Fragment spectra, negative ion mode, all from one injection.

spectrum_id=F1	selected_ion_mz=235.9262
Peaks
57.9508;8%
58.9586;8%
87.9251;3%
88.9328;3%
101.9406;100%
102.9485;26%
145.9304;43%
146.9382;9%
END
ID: Reads as inorganic or metal-containing ion. (p = 0.80). tR 831 s. Energy setting: 35.

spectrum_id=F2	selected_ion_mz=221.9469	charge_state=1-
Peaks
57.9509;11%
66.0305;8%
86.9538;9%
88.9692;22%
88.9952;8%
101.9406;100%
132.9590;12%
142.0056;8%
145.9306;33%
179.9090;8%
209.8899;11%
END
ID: Reads as inorganic or metal-containing ion. (p = 0.80). tR 832 s. Energy setting: 35.

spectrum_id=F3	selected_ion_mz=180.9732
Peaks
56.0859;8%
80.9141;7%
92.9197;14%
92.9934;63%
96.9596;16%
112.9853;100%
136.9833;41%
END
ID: Reads as inorganic or metal-containing ion. (p = 0.80) The spectrum may be mixed. tR 832 s. Energy setting: 35.

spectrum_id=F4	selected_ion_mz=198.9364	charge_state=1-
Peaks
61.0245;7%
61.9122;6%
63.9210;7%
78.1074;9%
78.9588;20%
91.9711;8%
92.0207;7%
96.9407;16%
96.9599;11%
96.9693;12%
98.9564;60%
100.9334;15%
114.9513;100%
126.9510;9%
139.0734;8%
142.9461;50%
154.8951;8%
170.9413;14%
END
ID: Reads as inorganic or metal-containing ion. (p = 0.80). tR 832 s. Energy setting: 35.

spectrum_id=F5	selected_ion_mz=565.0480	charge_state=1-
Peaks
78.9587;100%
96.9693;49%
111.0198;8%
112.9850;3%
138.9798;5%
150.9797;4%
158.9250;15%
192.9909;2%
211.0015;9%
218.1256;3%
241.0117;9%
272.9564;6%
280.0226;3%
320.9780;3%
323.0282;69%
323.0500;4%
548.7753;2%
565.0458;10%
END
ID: Ion C15H23N2O17P2-, likely [M-H]- of C15H24N2O17P2; structure open. Class: Pyrimidine nucleotides. (p = 0.98). tR 833 s. Energy setting: 35.
Chance of each structure for C15H24N2O17P2 [M-H]-: Uridine diphosphate glucose, O=c1nc(O)ccn1C1OC(COP(=O)(O)OP(=O)(O)OC2OC(CO)C(O)C(O)C2O)C(O)C1O: 30%; something else: 70%
Fragment ions: m/z 78.9587 O3P-; m/z 96.9693 H2O4P-; m/z 111.0198 C4H3N2O2-; m/z 138.9798 C2H4O5P-; m/z 150.9797 C3H4O5P-; m/z 211.0015 C5H8O7P-; m/z 241.0117 C6H10O8P-; m/z 272.9564 C5H7O9P2-; m/z 323.0282 C9H12N2O9P-; m/z 565.0458 C15H23N2O17P2- precursor

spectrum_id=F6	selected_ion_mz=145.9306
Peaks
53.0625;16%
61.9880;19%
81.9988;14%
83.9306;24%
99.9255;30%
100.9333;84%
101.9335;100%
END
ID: Reads as inorganic or metal-containing ion. (p = 0.80). tR 834 s. Energy setting: 35.

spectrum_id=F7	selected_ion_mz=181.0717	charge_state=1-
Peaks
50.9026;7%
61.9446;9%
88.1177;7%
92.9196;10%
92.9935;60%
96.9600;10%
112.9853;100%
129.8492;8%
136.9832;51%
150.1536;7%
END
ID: Best ion formula, uncertain: C6H13O6-. Much of the strong signal is not assigned to this ion. tR 834 s. Energy setting: 35.

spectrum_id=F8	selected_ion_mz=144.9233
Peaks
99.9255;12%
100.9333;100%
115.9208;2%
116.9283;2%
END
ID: Reads as inorganic or metal-containing ion. (p = 0.80). tR 834 s. Energy setting: 35.

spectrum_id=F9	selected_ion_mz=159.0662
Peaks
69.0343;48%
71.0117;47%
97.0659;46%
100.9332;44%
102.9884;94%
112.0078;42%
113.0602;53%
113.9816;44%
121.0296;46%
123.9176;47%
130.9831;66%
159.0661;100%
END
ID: Composition C7H11O4-; not identified further. A better scan would help confirm this. Much of the strong signal is not assigned to this ion. tR 834 s. Energy setting: 35.

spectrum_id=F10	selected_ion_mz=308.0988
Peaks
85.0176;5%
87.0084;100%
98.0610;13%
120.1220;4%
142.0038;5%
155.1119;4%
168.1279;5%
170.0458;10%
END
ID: [M-H]- of C11H19NO9; probably N-acetylneuraminate, CC(=O)NC1C(O)CC(O)(C(=O)O)OC1C(O)C(O)CO or a near isomer. Class: Organooxygen compounds. (p = 0.79). tR 834 s. Energy setting: 35.
Chance of each structure for C11H19NO9 [M-H]-: N-acetylneuraminate, CC(=O)NC1C(O)CC(O)(C(=O)O)OC1C(O)C(O)CO: 39%; Aceneuramic acid, CC(=O)NC(C(O)CC(=O)C(=O)O)C(O)C(O)C(O)CO: 8%; something else: 53%
Fragment ions: m/z 87.0084 C3H3O3-; m/z 98.0610 C5H8NO-; m/z 170.0458 C7H8NO4-

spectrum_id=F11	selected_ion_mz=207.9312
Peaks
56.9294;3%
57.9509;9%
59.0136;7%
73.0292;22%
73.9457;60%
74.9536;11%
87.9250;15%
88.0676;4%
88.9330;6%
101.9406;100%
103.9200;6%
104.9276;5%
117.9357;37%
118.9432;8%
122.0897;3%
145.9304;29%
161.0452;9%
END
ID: Reads as inorganic or metal-containing ion. (p = 0.80). tR 835 s. Energy setting: 35.

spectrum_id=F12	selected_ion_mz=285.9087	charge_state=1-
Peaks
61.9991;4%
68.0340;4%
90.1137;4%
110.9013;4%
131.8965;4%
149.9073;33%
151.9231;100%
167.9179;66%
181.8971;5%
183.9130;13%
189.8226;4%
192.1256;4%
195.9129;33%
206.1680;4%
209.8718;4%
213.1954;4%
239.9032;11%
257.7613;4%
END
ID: Reads as inorganic or metal-containing ion. (p = 0.80). tR 835 s. Energy setting: 35.

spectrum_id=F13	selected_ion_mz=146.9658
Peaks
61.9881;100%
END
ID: Reads as inorganic or metal-containing ion. A better scan would help confirm this. (p = 0.78). tR 835 s. Energy setting: 35.

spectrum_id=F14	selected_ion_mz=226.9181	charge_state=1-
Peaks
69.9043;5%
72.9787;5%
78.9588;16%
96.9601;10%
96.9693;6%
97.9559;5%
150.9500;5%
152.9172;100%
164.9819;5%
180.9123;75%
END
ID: Reads as inorganic or metal-containing ion. (p = 0.80). tR 835 s. Energy setting: 35.

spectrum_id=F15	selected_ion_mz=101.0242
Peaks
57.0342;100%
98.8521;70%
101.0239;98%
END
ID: Composition C4H5O3-; not identified further. A better scan would help confirm this. (p = 0.90) The spectrum may be mixed. tR 835 s. Energy setting: 35.
Chance of each structure for C4H6O3 [M-H]-: 2-Oxobutyric acid, CCC(=O)C(=O)O: 24%; something else: 76%
Fragment ions: m/z 57.0342 C3H5O- loss of CO2; m/z 101.0239 C4H5O3- precursor

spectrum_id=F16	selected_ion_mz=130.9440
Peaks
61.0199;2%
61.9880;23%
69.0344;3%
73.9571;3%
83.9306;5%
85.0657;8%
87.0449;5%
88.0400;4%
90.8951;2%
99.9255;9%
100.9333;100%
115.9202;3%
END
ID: Reads as inorganic or metal-containing ion. (p = 0.80) The spectrum may be mixed. tR 836 s. Energy setting: 35.

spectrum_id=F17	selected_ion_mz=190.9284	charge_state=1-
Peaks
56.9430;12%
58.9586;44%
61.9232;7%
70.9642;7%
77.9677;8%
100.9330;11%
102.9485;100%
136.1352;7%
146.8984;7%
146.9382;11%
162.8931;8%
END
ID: Reads as inorganic or metal-containing ion. (p = 0.80). tR 836 s. Energy setting: 35.

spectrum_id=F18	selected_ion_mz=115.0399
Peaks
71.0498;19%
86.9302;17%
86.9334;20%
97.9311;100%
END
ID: Composition C5H7O3-; not identified further. A better scan would help confirm this. Much of the strong signal is not assigned to this ion. The spectrum may be mixed. tR 836 s. Energy setting: 35.

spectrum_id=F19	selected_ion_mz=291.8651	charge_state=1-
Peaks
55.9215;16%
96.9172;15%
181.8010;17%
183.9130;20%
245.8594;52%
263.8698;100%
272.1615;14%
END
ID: Reads as inorganic or metal-containing ion. A better scan would help confirm this. (p = 0.78). tR 836 s. Energy setting: 35.

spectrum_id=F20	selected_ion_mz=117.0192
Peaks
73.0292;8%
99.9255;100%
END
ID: Best ion formula, uncertain: C4H5O4-. A better scan would help confirm this. Much of the strong signal is not assigned to this ion. The spectrum may be mixed. tR 836 s. Energy setting: 35.

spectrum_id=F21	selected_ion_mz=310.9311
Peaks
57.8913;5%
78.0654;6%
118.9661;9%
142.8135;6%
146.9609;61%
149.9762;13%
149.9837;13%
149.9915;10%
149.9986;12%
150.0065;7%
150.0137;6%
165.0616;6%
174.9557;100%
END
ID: Reads as inorganic or metal-containing ion. (p = 0.80). tR 836 s. Energy setting: 35.

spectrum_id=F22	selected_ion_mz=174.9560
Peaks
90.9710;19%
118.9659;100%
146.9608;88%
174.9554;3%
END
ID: Probably not a sample metabolite as such: calcium adduct ion, CaC3H3O6-. (p = 0.89). tR 837 s. Energy setting: 35.

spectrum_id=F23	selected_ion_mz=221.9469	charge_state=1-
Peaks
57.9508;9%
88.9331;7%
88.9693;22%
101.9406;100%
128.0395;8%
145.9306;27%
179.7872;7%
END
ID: Reads as inorganic or metal-containing ion. (p = 0.80). tR 837 s. Energy setting: 35.

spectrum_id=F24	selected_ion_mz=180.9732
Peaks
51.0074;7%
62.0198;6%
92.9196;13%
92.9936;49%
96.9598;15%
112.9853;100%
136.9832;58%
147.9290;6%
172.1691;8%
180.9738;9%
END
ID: [M-H+HCOONa]- of C2HF3O2; best candidate, uncertain: Trifluoroacetic acid, O=C(O)C(F)(F)F. Another ion of the same compound would help confirm this. (p = 0.67) The spectrum may be mixed. tR 838 s. Energy setting: 35.
Fragment ions: m/z 112.9853 C2F3O2- loss of CHNaO2; m/z 136.9832 C2HF3NaO2- loss of CO2; m/z 180.9738 C3HF3NaO4- precursor

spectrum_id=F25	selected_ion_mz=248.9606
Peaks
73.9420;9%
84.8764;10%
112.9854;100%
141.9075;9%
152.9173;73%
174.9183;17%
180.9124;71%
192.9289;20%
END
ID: Reads as inorganic or metal-containing ion. A better scan would help confirm this. (p = 0.78) The spectrum may be mixed. tR 838 s. Energy setting: 35.

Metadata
Organism: Homo sapiens
Instrument: Thermo Fusion Tribrid Orbitrap
Study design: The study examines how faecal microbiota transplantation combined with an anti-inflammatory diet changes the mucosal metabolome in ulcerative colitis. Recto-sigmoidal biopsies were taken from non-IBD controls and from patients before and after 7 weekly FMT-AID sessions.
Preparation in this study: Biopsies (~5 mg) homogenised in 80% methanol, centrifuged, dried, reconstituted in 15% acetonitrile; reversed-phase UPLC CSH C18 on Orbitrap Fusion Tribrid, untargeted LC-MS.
Material: colon biopsy
Treatment: none (non-IBD control)
Clinical group: non-IBD control
Sample metadata: sample source: Biopsy
Dataset: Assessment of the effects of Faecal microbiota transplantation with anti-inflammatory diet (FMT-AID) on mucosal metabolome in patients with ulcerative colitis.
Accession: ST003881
